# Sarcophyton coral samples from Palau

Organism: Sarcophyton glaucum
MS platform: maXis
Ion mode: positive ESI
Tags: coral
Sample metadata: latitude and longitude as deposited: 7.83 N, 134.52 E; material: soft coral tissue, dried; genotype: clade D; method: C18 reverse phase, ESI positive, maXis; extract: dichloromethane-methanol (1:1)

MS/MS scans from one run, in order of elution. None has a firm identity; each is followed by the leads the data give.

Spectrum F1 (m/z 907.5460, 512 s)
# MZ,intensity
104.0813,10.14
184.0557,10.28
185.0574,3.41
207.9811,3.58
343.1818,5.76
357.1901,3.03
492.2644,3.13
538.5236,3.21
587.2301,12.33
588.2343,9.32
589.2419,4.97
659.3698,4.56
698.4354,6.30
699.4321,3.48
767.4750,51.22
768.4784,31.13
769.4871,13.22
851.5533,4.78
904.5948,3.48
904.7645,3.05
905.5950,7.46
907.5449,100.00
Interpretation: Small ions: 104.0813 C3H10N3O+.

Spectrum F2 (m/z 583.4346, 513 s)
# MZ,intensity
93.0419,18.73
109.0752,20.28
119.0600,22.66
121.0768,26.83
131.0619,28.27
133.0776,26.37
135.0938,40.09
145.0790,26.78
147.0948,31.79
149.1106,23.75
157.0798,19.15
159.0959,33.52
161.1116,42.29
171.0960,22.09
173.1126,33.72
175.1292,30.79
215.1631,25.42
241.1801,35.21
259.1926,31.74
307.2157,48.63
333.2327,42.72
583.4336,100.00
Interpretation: Small ions: 119.0600 C7H7N2+.

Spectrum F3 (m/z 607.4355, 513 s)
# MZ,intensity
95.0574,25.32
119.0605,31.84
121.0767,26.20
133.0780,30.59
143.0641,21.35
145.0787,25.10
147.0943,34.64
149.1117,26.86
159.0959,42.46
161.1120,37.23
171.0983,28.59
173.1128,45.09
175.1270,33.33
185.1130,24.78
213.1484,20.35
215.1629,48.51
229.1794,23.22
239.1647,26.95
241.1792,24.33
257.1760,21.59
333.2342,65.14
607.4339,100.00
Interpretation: Small ions: 119.0605 C7H7N2+.
